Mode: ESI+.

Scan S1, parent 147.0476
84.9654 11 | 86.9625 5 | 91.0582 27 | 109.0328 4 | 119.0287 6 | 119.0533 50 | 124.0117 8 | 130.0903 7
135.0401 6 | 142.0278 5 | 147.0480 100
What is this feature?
Best ion formula, uncertain: C6H11O2S+. This scan alone may not settle the call. Retention time: 2.8 min.
Fragment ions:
  147.0480: C6H11O2S+ (precursor)
  119.0533: C5H11OS+ (CO lost)
  109.0328: C3H9O2S+ (C3H2 lost)
  91.0582: C4H11S+ (C2O2 lost)

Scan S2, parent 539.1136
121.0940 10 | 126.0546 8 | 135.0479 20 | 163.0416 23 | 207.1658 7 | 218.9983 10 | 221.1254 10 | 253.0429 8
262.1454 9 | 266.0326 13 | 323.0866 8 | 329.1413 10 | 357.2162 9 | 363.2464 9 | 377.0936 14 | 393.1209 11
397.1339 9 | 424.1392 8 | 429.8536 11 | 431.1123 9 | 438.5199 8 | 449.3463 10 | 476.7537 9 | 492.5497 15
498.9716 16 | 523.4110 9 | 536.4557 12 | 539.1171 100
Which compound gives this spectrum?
Best ion formula, uncertain: C25H24NaO12+. This scan alone may not settle the call. Retention time: 3.1 min.

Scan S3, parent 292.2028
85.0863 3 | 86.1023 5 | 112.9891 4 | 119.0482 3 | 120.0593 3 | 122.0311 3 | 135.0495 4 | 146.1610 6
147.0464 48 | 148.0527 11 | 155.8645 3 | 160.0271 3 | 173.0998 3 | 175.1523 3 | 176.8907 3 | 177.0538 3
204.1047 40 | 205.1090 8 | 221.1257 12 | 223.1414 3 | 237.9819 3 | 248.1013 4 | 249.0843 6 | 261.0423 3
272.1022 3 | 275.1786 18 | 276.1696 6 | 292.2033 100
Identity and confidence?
Best ion formula, uncertain: C16H26N3O2+. Possibly formed in the source. Retention time: 2.8 min.

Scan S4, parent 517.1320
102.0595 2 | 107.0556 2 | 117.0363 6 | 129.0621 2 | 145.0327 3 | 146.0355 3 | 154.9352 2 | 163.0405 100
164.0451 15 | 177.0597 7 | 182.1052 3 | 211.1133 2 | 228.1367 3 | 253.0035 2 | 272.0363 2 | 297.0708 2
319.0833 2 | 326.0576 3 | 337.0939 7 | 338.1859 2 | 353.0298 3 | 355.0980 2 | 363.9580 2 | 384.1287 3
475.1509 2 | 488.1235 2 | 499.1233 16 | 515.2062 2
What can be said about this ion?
Ion C25H25O12+, likely [M+H]+ of C25H24O12; structure open. Retention time: 3.1 min.

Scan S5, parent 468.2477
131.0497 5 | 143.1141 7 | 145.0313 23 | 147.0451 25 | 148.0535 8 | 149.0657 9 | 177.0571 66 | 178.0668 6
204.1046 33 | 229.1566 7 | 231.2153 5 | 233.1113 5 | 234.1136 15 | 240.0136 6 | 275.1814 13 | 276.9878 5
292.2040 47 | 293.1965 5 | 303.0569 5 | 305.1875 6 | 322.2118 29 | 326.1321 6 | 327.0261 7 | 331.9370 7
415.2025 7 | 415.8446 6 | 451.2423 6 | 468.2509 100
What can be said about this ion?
Tentatively COc1cc(C=CC(=O)NCCCCNCCCNC(=O)C=Cc2ccc(O)cc2)ccc1O or a related isomer (C26H33N3O5, [M+H]+). Retention time: 2.7 min.
Fragment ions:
  468.2509: C26H34N3O5+ (precursor)
  415.2025: C26H27N2O3+ (2 H2O + NH3 lost)
  322.2118: C17H28N3O3+
  305.1875: C17H25N2O3+
  275.1814: C21H23+
  234.1136: C13H16NO3+
  229.1566: C11H21N2O3+
  147.0451: C9H7O2+
  131.0497: C9H7O+
Structure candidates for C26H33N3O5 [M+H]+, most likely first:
  COc1cc(C=CC(=O)NCCCCNCCCNC(=O)C=Cc2ccc(O)cc2)ccc1O (20%)
  COc1cc(C=CC(=O)NCCCNCCCCNC(=O)C=Cc2ccc(O)cc2)ccc1O (9%)
  COc1cc(C=CC(=O)N(CCCN)CCCCNC(=O)C=Cc2ccc(O)cc2)ccc1O (7%)
  COc1cc(C=CC(=O)N(CCCCN)CCCNC(=O)C=Cc2ccc(O)cc2)ccc1O (5%)
  COc1cc(C=CC(=O)NCCCCNCCCNC(=O)C=Cc2cccc(O)c2)ccc1O (in silico) (3%)
  none of these (56%)

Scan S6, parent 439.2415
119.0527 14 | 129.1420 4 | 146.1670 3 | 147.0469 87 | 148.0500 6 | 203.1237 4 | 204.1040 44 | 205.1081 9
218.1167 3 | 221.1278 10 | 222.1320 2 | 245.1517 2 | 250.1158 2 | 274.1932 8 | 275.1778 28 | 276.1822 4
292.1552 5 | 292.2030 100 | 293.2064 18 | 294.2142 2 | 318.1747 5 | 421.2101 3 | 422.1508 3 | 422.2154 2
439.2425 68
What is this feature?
Best ion formula, uncertain: C25H32N3O4+. The selected precursor is its M+1 isotope peak. Retention time: 2.7 min.

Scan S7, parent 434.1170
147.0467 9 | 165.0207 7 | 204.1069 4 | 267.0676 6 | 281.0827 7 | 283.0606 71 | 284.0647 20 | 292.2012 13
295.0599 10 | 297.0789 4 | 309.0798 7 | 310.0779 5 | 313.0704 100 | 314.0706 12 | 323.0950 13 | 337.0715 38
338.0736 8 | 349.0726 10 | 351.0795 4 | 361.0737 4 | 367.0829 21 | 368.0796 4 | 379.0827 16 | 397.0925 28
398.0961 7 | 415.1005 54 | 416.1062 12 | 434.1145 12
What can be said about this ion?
Likely metal adduct ion. Retention time: 2.7 min.

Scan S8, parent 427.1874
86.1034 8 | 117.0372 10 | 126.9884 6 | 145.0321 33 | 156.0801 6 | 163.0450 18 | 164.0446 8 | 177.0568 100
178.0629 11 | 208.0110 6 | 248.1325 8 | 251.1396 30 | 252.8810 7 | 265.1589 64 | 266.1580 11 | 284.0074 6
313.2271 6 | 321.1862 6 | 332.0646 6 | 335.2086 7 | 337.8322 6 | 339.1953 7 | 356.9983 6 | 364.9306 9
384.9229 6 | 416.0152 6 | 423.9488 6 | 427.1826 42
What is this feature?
Tentatively COc1cc(C=CC(=O)NCCCNC(=O)C=Cc2ccc(O)c(OC)c2)ccc1O or a related isomer (C23H26N2O6, [M+H]+). Retention time: 3.2 min.
Fragment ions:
  427.1826: C23H27N2O6+ (precursor)
  339.1953: C22H27O3+ (CN2O3 lost)
  321.1862: C22H25O2+
  265.1589: C19H21O+
  251.1396: C13H19N2O3+
  156.0801: C11H10N+
Structure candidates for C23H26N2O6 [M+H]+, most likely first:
  COc1cc(C=CC(=O)NCCCNC(=O)C=Cc2ccc(O)c(OC)c2)ccc1O (19%)
  COc1ccc(C=CC(=O)NCCCNC(=O)C=Cc2ccc(OC)c(O)c2)cc1O (8%)
  COc1cc(C=CC(=O)NCCCCNC(=O)C=Cc2ccc(O)c(O)c2)ccc1O (in silico) (5%)
  COc1cc(C=CC(=O)NCCCCNC(=O)C=Cc2ccc(O)cc2O)ccc1O (in silico) (4%)
  none of these (64%)

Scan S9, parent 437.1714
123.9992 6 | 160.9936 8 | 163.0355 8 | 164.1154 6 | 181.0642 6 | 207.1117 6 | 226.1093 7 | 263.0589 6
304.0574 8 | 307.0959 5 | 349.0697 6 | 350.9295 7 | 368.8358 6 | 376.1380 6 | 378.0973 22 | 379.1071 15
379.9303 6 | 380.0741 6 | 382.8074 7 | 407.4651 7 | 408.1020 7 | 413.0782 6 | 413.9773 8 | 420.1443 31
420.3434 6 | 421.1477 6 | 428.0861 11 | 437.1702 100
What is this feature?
Best ion formula, uncertain: C24H25N2O6+. This scan alone may not settle the call. Retention time: 3.2 min.

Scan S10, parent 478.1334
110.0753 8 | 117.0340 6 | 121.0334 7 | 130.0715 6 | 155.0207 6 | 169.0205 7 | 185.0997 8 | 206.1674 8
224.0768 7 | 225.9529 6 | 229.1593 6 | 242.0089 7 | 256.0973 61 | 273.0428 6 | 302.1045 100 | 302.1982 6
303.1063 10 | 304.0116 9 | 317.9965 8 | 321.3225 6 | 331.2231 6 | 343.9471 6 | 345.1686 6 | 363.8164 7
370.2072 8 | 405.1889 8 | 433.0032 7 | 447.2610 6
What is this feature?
Best ion formula, uncertain: C22H24NO11+. This scan alone may not settle the call. Retention time: 2.9 min.
Fragment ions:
  302.1045: C16H16NO5+
  256.0973: C15H14NO3+
  229.1593: C16H21O+
  224.0768: C7H14NO7+
  117.0340: C8H5O+

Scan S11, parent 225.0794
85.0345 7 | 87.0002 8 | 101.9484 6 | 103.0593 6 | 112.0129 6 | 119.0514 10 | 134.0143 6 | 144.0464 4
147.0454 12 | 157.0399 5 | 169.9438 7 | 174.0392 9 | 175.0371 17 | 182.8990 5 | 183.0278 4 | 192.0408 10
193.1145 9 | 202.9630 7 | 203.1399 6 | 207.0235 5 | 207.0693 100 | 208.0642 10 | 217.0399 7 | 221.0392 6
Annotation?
Mass differences fit H2O to 207.0693. Tentative formulas, best first: C11H14ClN2O+ 0.15. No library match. Retention time: 2.7 min.

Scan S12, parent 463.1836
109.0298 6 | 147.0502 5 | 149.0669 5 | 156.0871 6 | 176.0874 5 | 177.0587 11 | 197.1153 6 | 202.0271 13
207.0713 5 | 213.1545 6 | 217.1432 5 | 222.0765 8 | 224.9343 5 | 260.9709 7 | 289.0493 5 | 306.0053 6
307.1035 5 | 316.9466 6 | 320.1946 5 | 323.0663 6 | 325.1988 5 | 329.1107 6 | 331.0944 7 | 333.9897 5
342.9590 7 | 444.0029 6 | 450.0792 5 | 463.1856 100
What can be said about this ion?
The ion is C24H28N2NaO6+. This ion alone may not settle the call. Retention time: 3.2 min.

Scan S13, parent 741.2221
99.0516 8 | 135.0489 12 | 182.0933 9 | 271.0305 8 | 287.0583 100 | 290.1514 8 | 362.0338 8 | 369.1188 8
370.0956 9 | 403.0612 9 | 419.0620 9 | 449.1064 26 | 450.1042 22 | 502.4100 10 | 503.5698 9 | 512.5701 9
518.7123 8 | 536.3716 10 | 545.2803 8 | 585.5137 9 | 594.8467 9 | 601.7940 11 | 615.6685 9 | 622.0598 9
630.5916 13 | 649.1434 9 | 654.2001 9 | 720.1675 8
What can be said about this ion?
Best ion formula, uncertain: C33H41O19+. Retention time: 2.7 min.

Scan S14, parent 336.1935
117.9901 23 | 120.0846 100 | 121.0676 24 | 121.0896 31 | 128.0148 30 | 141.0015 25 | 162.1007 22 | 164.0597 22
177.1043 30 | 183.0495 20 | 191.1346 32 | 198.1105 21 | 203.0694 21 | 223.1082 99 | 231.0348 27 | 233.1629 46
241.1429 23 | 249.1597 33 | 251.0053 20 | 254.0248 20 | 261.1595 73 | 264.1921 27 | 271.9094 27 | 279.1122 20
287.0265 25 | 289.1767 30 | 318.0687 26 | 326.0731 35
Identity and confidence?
Best ion formula, uncertain: C17H26N3O4+. This scan alone may not settle the call. Much of the strong signal is not assigned to this ion. Retention time: 2.8 min.

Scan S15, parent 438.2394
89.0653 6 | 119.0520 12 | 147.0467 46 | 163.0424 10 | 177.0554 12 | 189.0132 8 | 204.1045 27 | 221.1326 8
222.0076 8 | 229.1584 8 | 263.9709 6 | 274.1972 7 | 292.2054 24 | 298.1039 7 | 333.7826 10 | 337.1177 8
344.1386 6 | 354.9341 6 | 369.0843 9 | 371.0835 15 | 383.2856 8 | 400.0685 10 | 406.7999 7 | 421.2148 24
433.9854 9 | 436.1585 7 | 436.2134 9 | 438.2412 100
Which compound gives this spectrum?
Best ion formula, uncertain: C25H32N3O4+. Retention time: 2.9 min.

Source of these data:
Source: Homo sapiens
Mass spectrometer: impact
Run details: material: feces; clinical group: healthy; time: day 24; method: C18 reverse phase, ESI positive, Maxis Impact HD; extract: ethanol-water (9:1)
Dataset: Malawi Legume Study
